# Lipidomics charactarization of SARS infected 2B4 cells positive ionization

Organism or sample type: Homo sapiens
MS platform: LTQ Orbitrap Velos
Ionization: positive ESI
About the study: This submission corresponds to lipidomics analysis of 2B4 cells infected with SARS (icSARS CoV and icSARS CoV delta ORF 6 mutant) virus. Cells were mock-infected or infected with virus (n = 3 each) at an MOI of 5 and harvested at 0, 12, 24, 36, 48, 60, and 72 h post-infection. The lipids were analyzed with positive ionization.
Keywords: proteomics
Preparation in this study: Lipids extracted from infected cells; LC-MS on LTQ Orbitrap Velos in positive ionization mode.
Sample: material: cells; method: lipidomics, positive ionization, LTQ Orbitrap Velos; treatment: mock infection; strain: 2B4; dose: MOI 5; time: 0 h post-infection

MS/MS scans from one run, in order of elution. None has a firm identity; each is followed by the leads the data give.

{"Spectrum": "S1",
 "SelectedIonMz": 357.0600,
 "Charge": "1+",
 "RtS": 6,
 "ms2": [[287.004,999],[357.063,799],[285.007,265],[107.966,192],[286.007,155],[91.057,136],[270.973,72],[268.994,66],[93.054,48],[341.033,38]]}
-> Likely inorganic or metal-containing ion. A better scan would help confirm this.

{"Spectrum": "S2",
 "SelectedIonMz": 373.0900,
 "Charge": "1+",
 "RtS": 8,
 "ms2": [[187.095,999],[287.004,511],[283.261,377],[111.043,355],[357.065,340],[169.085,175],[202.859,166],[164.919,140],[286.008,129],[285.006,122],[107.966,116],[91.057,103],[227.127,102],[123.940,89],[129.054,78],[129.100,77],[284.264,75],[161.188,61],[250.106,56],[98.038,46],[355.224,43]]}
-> By mass alone: 169.085 C9H13O3+, 129.054 C6H9O3+, 111.043 C6H7O2+. No confident formula. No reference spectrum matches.

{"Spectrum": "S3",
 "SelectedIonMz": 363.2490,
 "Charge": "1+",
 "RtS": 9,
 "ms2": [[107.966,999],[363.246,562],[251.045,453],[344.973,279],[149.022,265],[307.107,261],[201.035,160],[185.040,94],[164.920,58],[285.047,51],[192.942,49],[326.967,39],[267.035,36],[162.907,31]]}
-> Tentative composition C22H35O4+. A better scan would help confirm this.

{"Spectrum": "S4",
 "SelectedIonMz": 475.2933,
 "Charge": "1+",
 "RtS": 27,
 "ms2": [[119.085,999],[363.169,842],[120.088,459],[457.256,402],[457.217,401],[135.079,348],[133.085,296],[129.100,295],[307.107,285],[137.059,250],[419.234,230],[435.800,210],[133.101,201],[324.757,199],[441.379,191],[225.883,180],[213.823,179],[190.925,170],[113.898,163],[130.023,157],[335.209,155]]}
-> Tentative composition C28H44O4P+.

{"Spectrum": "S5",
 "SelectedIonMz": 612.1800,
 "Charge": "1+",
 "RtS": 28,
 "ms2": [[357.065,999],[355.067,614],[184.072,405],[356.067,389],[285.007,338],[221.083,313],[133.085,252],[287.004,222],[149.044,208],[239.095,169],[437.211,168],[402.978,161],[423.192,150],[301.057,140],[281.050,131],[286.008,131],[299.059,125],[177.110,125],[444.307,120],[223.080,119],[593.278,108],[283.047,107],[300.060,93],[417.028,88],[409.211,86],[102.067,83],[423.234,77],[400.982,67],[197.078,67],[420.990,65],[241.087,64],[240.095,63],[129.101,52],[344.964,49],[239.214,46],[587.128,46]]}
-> By mass alone: 133.085 C6H13O3+, 129.101 C6H13N2O+. Commonly read as 133.085 (polyethylene glycol unit), though other structures fit. No confident formula. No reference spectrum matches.

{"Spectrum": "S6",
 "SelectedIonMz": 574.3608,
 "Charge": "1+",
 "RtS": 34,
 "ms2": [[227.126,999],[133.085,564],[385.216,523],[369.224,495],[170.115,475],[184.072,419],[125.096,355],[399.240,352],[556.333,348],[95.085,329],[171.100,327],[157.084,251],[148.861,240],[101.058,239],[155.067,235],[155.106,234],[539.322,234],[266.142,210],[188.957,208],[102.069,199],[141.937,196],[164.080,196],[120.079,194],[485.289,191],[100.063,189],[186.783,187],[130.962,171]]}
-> By mass alone: 171.100 C9H15O3+, 133.085 C6H13O3+, 125.096 C8H13O+, 95.085 C7H11+. Commonly read as 133.085 (polyethylene glycol unit), though other structures fit. No confident formula. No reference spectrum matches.

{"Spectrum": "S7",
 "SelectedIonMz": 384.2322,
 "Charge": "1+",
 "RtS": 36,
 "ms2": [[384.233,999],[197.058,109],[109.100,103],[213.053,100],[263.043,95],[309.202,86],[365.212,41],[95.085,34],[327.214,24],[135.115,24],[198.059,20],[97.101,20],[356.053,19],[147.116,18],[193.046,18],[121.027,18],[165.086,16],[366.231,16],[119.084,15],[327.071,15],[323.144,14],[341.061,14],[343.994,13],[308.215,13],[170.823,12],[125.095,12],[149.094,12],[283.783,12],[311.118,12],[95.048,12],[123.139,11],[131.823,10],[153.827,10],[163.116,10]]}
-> Losses from the precursor: C2H5NO2 to 309.202. By mass alone: 147.116 C11H15+, 135.115 C10H15+, 125.095 C8H13O+, 119.084 C9H11+, 109.100 C8H13+, 97.101 C7H13+, 95.085 C7H11+, 95.048 C6H7O+. No confident formula. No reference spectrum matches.

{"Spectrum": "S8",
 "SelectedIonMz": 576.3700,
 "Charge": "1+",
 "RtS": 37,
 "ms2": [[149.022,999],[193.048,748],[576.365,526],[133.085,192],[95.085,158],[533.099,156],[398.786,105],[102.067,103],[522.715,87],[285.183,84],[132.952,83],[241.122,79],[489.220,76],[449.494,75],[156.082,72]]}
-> By mass alone: 133.085 C6H13O3+, 95.085 C7H11+. Commonly read as 133.085 (polyethylene glycol unit), though other structures fit. No confident formula. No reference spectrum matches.

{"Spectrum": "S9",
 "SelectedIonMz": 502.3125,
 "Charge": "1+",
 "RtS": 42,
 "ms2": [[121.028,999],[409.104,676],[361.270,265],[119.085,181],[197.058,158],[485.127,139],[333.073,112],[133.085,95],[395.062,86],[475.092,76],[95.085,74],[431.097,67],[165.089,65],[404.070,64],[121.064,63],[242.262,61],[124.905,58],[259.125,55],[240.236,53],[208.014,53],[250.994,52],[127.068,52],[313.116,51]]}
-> By mass alone: 133.085 C6H13O3+, 121.064 C8H9O+, 119.085 C9H11+, 95.085 C7H11+. No confident formula. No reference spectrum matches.

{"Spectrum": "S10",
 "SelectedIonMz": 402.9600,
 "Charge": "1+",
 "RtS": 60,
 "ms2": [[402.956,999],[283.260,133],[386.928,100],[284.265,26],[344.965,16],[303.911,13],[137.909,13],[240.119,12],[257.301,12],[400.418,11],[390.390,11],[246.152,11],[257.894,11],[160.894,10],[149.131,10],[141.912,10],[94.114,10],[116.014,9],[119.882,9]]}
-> Likely inorganic or metal-containing ion. A better scan would help confirm this.

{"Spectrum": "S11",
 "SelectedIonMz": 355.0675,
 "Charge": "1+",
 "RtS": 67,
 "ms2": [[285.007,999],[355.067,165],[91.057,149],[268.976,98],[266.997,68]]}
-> Likely siloxane background ion.

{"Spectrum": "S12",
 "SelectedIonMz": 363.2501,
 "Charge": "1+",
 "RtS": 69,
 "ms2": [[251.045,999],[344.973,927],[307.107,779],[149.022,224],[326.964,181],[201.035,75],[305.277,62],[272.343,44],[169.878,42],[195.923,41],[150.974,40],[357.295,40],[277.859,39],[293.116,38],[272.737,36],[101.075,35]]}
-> Tentative composition C22H35O4+. Some main peaks are unassigned, so the spectrum may be mixed.

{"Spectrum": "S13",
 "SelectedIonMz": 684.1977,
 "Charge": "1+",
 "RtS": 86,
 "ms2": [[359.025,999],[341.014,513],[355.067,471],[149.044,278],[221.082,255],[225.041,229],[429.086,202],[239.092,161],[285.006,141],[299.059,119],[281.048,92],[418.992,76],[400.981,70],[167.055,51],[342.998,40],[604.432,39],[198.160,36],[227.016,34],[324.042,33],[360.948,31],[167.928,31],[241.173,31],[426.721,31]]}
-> Likely siloxane background ion.

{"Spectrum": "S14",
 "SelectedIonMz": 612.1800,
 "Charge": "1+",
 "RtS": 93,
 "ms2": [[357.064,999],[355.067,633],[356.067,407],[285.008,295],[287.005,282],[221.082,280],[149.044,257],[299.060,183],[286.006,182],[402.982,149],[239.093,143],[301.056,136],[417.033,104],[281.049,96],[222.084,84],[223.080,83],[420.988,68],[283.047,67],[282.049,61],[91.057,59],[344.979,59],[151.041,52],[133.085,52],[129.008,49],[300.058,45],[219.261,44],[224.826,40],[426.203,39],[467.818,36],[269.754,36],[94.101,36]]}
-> Likely siloxane background ion. A better scan would help confirm this.

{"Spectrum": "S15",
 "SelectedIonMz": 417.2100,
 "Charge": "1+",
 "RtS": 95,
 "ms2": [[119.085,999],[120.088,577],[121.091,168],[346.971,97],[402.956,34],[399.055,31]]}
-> By mass alone: 119.085 C9H11+. Formula candidates: C21H29N4O5+ 0.12. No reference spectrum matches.
